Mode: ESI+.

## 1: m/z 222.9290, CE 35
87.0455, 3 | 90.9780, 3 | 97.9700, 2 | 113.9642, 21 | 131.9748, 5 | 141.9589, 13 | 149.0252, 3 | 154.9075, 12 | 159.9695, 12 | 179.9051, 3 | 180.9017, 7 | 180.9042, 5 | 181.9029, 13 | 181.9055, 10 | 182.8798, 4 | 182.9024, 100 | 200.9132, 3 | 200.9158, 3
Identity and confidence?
Likely inorganic or metal-containing ion. (p = 0.80).

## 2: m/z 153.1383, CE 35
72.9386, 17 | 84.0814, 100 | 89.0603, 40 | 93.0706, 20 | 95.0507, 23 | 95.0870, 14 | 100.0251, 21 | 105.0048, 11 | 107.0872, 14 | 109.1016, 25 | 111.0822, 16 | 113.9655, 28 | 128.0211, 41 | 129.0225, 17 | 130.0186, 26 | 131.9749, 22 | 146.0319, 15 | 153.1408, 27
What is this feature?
Best ion formula, uncertain: C9H17N2+. Some main peaks are unassigned, so the spectrum may be mixed.

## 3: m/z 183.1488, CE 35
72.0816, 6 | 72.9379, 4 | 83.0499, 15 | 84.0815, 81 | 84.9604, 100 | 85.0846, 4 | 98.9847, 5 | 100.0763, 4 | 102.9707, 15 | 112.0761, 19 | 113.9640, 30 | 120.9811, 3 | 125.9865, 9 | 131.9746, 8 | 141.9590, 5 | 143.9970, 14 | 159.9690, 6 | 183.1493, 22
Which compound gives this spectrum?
Best ion formula, uncertain: C10H19N2O+. Some main peaks are unassigned, so the spectrum may be mixed.

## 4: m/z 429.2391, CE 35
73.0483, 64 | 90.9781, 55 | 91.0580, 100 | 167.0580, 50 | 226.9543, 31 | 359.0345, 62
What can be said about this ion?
Likely siloxane background ion. (p = 0.95).

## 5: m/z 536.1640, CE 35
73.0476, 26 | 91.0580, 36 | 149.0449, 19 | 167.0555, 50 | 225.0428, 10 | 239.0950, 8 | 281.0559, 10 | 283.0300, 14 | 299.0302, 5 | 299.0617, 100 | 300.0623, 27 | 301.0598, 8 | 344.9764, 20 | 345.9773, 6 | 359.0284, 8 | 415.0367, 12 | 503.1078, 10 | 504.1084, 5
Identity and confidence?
Likely siloxane background ion. (p = 0.95).

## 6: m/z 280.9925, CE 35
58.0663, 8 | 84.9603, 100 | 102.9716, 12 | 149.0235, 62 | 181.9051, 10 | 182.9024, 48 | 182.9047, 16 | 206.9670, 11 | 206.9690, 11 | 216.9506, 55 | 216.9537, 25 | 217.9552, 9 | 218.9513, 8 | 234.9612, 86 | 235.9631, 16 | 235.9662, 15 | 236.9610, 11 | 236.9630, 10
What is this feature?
Likely inorganic or metal-containing ion. (p = 0.80).

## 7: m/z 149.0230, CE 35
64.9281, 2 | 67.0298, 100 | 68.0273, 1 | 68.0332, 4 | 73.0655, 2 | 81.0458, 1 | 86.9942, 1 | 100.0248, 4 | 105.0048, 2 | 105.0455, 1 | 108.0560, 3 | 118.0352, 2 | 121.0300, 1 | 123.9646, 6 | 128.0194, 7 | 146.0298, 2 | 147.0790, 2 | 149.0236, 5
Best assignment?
Composition C8H5O3+; not identified further. May be an in-source fragment. Some main peaks are unassigned, so the spectrum may be mixed.

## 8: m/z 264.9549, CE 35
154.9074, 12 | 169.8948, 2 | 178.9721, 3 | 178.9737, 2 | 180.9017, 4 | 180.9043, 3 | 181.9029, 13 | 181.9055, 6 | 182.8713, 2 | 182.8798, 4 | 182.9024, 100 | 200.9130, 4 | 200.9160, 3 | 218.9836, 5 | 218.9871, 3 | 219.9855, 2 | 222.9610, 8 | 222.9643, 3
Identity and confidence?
Likely inorganic or metal-containing ion. (p = 0.80).

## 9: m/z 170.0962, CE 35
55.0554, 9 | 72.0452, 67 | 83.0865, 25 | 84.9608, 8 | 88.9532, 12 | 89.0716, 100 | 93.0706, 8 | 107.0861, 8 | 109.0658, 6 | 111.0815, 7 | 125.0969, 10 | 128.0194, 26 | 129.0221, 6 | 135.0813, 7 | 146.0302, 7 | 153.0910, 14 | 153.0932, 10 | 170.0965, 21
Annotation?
Best ion formula, uncertain: C12H12N+. This spectrum alone may not be enough to confirm it. Some main peaks are unassigned, so the spectrum may be mixed.

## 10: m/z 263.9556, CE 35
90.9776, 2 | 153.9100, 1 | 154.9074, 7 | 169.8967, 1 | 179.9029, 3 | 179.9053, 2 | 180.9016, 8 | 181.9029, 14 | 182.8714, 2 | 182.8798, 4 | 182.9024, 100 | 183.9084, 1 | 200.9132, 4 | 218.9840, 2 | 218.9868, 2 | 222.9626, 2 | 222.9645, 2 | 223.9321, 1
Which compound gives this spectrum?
Likely inorganic or metal-containing ion. (p = 0.65).

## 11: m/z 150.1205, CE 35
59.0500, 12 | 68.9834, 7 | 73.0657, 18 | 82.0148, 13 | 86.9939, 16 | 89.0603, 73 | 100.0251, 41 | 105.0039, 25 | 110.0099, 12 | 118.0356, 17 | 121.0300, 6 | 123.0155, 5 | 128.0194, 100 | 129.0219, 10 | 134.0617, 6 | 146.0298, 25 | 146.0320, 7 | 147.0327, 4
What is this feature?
Composition C7H17O3+; not identified further. The selected precursor is its M+1 isotope peak.

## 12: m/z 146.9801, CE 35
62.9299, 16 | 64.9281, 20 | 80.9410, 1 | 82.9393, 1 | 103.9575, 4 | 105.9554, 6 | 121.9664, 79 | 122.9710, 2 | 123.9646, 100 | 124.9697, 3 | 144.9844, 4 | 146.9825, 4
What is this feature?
Likely inorganic or metal-containing ion. (p = 0.80).

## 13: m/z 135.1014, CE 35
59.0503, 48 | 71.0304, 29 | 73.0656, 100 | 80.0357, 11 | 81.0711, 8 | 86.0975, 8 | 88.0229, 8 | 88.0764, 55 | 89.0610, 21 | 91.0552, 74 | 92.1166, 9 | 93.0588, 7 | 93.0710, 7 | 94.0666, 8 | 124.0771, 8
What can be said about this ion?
Best ion formula, uncertain: C6H15O3+. This spectrum alone may not be enough to confirm it.

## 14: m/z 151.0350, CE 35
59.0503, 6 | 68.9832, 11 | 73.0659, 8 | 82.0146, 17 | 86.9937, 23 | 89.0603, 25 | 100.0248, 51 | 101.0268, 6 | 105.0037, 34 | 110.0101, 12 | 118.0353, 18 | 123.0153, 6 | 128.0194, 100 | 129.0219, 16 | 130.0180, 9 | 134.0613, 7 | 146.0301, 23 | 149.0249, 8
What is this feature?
Reads as magnesium adduct ion (MgC5H7N2O2+). (p = 0.79).

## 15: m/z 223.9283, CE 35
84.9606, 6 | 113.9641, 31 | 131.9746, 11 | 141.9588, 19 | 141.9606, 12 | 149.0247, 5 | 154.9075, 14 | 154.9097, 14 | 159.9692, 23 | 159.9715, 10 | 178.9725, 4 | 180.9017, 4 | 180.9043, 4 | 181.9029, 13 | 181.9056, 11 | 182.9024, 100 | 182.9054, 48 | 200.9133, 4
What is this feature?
Likely inorganic or metal-containing ion. (p = 0.80).

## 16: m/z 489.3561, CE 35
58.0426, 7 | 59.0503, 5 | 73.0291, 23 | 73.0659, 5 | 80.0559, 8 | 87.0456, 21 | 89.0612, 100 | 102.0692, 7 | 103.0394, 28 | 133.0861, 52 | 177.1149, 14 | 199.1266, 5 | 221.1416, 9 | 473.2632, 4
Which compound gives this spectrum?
Fragments with one fitting formula: 133.0861 C6H13O3+, 103.0394 C4H7O3+. Commonly read as 133.0861 (polyethylene glycol unit), though other structures fit.

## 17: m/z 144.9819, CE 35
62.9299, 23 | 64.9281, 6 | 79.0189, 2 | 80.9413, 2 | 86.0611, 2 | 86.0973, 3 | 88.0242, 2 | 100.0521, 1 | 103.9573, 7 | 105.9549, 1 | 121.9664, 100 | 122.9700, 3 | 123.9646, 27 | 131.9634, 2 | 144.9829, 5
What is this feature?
Likely inorganic or metal-containing ion. (p = 0.80).

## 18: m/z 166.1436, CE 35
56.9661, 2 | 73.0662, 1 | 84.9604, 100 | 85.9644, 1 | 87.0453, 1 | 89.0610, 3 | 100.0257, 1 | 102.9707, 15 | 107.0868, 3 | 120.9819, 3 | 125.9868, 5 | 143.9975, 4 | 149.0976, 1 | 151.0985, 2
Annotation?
Likely formula C7H16O3 ([M+NH4]+, ion C7H20NO3+). Some main peaks are unassigned, so the spectrum may be mixed.

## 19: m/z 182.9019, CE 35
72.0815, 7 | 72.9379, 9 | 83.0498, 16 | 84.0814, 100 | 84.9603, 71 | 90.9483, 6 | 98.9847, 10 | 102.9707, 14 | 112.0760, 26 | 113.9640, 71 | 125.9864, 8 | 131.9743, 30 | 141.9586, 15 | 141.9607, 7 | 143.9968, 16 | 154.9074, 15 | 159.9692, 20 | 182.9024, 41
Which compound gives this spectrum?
Likely inorganic or metal-containing ion. (p = 0.80).

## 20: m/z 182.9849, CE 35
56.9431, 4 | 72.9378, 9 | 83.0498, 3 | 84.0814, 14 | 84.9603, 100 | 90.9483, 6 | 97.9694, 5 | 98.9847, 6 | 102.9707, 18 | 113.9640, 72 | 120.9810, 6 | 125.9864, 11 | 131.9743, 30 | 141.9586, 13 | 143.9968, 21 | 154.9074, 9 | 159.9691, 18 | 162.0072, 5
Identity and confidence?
Likely inorganic or metal-containing ion. (p = 0.80).

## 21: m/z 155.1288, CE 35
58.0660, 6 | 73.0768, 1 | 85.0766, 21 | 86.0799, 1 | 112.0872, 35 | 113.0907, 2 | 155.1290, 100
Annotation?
Tentatively 1,3,6,8-tetrazatricyclo[4.3.1.13,8]undecane, C1CN2CN3CN1CN(C2)C3 or a related isomer (C7H14N4, [M+H]+). (p = 0.50).
Peak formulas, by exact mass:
- 58.0660: C3H8N+ (C4H7N3 lost)
- 85.0766: C4H9N2+ (C3H6N2 lost)
- 112.0872: C5H10N3+ (C2H5N lost)
- 155.1290: C7H15N4+ precursor
Ranked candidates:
- 1,3,6,8-tetrazatricyclo[4.3.1.13,8]undecane, C1CN2CN3CN1CN(C2)C3 as [M+H]+, p=0.39
- 2-methyl-1,3,5,7-tetrazatricyclo[3.3.1.13,7]decane, CC1N2CN3CN(C2)CN1C3 as [M+H]+, p=0.08
- 1-methyl-3,5,7-triaza-1-azoniatricyclo[3.3.1.13,7]decane, C[N+]12CN3CN(CN(C3)C1)C2 as [M]+, p=0.05
- other, p=0.48

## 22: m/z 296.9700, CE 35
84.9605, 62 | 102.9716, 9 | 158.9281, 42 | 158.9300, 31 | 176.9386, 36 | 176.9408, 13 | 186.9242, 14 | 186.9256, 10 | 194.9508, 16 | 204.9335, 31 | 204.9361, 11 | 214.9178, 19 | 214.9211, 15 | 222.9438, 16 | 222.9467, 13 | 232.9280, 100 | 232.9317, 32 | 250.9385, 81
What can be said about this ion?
Likely inorganic or metal-containing ion. (p = 0.80).

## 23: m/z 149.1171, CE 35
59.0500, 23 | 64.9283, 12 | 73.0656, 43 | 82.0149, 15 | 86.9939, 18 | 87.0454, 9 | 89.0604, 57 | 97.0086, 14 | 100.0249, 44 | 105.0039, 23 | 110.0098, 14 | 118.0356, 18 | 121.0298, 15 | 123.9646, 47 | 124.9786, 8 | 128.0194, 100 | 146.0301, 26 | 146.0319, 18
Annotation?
Likely formula C7H16O3 ([M+H]+, ion C7H17O3+). Some main peaks are unassigned, so the spectrum may be mixed.

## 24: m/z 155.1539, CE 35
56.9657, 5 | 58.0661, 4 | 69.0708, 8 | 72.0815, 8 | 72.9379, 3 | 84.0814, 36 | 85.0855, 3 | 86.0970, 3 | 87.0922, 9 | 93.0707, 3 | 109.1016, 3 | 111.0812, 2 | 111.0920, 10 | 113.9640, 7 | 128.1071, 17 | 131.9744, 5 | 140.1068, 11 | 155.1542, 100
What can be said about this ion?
Precursor loses C5H8 to 87.0922. Fragments with one fitting formula: 111.0920 C6H11N2+, 109.1016 C8H13+.

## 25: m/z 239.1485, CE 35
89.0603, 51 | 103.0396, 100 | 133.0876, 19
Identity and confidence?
Likely formula C10H22O6 ([M+H]+, ion C10H23O6+). (p = 0.80).
Peak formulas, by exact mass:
- 89.0603: C4H9O2+
- 103.0396: C4H7O3+
Ranked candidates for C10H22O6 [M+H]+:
- pentaethylene glycol, OCCOCCOCCOCCOCCO, p=0.36
- other, p=0.64
